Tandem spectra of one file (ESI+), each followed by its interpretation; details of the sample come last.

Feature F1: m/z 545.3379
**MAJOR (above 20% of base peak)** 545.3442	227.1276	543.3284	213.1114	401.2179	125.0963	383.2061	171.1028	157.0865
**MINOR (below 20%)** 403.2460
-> By mass alone: 157.0865 C8H13O3+, 125.0963 C8H13O+. No confident formula. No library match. It comes off at 7.4 min.

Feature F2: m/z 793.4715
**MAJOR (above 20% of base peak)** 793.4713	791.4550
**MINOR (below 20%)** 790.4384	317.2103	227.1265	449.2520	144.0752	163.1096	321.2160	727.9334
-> Tentative composition C41H70NaO13+. It comes off at 7.4 min.

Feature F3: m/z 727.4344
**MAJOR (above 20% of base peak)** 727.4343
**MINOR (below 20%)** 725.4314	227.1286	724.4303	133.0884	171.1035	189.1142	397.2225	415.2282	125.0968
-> By mass alone: 125.0968 C8H13O+. No confident formula. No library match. It comes off at 7.5 min.

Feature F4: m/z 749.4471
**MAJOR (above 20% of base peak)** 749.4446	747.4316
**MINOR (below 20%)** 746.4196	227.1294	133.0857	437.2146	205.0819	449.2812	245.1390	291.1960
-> Tentative composition C41H65O12+. A better scan would help confirm this. It comes off at 7.5 min.

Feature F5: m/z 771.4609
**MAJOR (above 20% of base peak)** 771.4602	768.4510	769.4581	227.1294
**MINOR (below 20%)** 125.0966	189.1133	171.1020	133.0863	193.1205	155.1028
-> By mass alone: 171.1020 C9H15O3+, 133.0863 C6H13O3+, 125.0966 C8H13O+. Commonly read as 133.0863 (polyethylene glycol unit), though other structures fit. No confident formula. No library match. It comes off at 7.5 min.

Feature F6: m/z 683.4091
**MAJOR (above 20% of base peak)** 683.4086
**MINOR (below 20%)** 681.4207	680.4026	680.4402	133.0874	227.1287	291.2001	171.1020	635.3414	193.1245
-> By mass alone: 171.1020 C9H15O3+. No confident formula. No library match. It comes off at 7.5 min.

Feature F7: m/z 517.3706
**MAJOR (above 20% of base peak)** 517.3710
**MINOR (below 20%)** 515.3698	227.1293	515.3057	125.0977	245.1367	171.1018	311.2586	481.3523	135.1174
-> By mass alone: 171.1018 C9H15O3+, 135.1174 C10H15+. No confident formula. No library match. It comes off at 7.5 min.

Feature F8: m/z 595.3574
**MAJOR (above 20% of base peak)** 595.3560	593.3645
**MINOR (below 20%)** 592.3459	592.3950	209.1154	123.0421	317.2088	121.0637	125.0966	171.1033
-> By mass alone: 125.0966 C8H13O+. No confident formula. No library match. It comes off at 7.5 min.

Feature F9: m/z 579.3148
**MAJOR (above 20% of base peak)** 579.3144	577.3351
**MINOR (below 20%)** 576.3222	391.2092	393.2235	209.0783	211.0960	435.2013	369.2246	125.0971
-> No confident formula. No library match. It comes off at 7.5 min.

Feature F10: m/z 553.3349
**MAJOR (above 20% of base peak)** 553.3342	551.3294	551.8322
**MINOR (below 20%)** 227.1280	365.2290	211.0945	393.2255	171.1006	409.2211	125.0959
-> Tentative composition C28H50NaO9+. It comes off at 7.5 min.

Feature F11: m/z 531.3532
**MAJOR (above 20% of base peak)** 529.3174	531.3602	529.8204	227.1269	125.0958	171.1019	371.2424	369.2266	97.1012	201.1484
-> By mass alone: 171.1019 C9H15O3+, 97.1012 C7H13+. No confident formula. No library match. It comes off at 7.5 min.

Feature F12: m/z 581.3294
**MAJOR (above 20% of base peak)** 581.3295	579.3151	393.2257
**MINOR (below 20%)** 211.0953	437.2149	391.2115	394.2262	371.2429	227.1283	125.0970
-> Composition C29H50NaO10+; not identified further. It comes off at 7.5 min.

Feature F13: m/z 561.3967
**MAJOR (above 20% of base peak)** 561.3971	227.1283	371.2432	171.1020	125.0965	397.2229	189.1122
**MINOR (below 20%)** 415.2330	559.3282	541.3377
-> By mass alone: 171.1020 C9H15O3+, 125.0965 C8H13O+. No confident formula. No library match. It comes off at 7.6 min.

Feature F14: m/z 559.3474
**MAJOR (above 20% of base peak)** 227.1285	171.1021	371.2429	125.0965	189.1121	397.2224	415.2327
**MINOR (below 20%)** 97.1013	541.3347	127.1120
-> Tentative composition C29H51O10+. It comes off at 7.6 min.
Annotated peaks: 97.1013 = C7H13+; 125.0965 = C8H13O+; 127.1120 = C8H15O+; 171.1021 = C9H15O3+; 189.1121 = C9H17O4+; 227.1285 = C12H19O4+; 371.2429 = C20H35O6+; 397.2224 = C21H33O7+; 415.2327 = C21H35O8+

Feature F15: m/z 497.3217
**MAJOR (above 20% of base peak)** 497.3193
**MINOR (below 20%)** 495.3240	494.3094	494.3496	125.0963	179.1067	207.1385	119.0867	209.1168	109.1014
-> By mass alone: 125.0963 C8H13O+, 109.1014 C8H13+. No confident formula. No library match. It comes off at 7.7 min.

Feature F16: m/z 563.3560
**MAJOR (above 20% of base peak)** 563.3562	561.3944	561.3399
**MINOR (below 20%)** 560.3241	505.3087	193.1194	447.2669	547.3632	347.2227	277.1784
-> Tentative composition C30H52NaO8+. A better scan would help confirm this. It comes off at 7.7 min.

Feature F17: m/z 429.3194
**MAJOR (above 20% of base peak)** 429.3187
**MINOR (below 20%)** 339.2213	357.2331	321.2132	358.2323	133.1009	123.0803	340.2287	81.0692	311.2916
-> By mass alone: 123.0803 C8H11O+. No confident formula. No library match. It comes off at 7.7 min.

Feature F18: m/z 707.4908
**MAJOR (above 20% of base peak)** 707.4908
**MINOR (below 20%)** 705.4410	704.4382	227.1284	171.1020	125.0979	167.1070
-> By mass alone: 171.1020 C9H15O3+, 167.1070 C10H15O2+. No confident formula. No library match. It comes off at 7.9 min.

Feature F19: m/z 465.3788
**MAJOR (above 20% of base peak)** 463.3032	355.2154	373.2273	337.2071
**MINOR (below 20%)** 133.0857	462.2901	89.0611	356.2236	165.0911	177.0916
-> By mass alone: 133.0857 C6H13O3+. No confident formula. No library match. It comes off at 7.9 min.

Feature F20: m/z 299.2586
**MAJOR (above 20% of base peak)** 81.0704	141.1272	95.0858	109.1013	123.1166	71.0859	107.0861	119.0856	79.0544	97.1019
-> Tentatively 10-Oxooctadecanoic acid, CCCCCCCCC(=O)CCCCCCCCC(=O)O (C18H34O3, [M+H]+). Likely class: Fatty Acyls. (p = 0.65). It comes off at 7.9 min.
Annotated peaks: 71.0859 = C5H11+; 79.0544 = C6H7+; 81.0704 = C6H9+; 95.0858 = C7H11+; 97.1019 = C7H13+; 107.0861 = C8H11+; 109.1013 = C8H13+; 119.0856 = C9H11+; 123.1166 = C9H15+; 141.1272 = C9H17O+
Ranked candidates for C18H34O3 [M+H]+: 10-Oxooctadecanoic acid, CCCCCCCCC(=O)CCCCCCCCC(=O)O (65%); something else (35%)

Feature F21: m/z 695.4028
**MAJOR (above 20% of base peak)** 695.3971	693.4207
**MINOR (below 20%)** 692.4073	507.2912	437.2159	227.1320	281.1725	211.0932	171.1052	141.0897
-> No confident formula. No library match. It comes off at 8.0 min.

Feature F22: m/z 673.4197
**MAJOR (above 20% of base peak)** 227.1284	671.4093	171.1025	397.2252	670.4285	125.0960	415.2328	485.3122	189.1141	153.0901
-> By mass alone: 125.0960 C8H13O+. No confident formula. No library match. It comes off at 8.0 min.

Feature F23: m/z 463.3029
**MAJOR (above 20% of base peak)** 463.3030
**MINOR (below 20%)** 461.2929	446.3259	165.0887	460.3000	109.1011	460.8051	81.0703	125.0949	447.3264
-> By mass alone: 109.1011 C8H13+, 81.0703 C6H9+. No confident formula. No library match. It comes off at 8.0 min.

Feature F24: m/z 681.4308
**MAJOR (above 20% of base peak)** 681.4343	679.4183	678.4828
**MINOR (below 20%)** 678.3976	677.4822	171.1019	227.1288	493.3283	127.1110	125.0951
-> By mass alone: 171.1019 C9H15O3+. No confident formula. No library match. It comes off at 8.0 min.

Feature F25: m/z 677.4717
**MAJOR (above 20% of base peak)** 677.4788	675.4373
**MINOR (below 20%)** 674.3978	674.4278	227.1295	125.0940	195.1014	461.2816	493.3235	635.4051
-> No confident formula. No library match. It comes off at 8.0 min.

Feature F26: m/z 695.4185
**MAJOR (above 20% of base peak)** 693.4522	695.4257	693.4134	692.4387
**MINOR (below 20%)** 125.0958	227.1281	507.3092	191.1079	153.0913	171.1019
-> By mass alone: 171.1019 C9H15O3+, 153.0913 C9H13O2+. No confident formula. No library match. It comes off at 8.0 min.

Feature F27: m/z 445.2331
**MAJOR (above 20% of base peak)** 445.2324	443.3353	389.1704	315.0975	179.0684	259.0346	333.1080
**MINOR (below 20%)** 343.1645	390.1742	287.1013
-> Tentative composition C20H39NaO7P+. (p = 0.90). It comes off at 8.1 min.
Annotated peaks: 179.0684 = C8H12NaO3+; 259.0346 = C8H13NaO6P+; 315.0975 = C12H21NaO6P+; 333.1080 = C12H23NaO7P+; 343.1645 = C15H29NaO5P+; 389.1704 = C16H31NaO7P+; 445.2324 = C20H39NaO7P+ precursor

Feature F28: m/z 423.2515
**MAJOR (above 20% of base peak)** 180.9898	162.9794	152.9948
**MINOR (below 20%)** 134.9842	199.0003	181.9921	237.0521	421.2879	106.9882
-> Tentatively dibutyl 2-dibutoxyphosphorylbutanedioate, CCCCOC(=O)CC(C(=O)OCCCC)P(=O)(OCCCC)OCCCC (C20H39O7P, [M+H]+). Likely class: Organic phosphonic acids and derivatives. (p = 0.64). It comes off at 8.1 min.
Annotated peaks: 134.9842 = C3H4O4P+; 152.9948 = C3H6O5P+; 162.9794 = C4H4O5P+; 180.9898 = C4H6O6P+; 199.0003 = C4H8O7P+
Ranked candidates for C20H39O7P [M+H]+: dibutyl 2-dibutoxyphosphorylbutanedioate, CCCCOC(=O)CC(C(=O)OCCCC)P(=O)(OCCCC)OCCCC (64%); something else (36%)

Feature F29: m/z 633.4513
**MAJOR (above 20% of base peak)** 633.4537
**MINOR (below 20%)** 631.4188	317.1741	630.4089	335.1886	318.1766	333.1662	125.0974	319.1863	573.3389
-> No confident formula. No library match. It comes off at 8.1 min.

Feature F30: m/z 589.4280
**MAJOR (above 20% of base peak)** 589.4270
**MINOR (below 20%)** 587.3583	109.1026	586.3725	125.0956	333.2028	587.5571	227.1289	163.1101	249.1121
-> No confident formula. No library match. It comes off at 8.1 min.

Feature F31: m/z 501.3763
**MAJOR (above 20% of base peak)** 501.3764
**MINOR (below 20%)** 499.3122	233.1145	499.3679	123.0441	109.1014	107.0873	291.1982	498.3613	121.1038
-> By mass alone: 123.0441 C7H7O2+, 109.1014 C8H13+. No confident formula. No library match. It comes off at 8.1 min.

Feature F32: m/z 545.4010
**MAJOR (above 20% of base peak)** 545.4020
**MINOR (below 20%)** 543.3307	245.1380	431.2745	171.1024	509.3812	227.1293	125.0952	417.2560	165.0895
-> Mass differences fit 2 H2O to 509.3812. By mass alone: 171.1024 C9H15O3+. No confident formula. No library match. It comes off at 8.1 min.

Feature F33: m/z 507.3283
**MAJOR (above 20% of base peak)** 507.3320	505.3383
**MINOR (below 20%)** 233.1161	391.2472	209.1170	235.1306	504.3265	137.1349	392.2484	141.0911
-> By mass alone: 141.0911 C8H13O2+. No confident formula. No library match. It comes off at 8.1 min.

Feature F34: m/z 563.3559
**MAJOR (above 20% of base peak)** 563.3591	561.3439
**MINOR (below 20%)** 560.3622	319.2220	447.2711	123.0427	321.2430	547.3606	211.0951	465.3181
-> Tentative composition C30H52NaO8+. It comes off at 8.2 min.

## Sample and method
Organism or sample type: Homo sapiens
Acquired on: maXis
Preparation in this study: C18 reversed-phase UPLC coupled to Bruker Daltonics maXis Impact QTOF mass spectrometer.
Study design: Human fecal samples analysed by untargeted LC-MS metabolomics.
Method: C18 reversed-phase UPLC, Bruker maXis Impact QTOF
Material: feces
Dataset: ONR - Human- QTOF
Tags: human, fecal
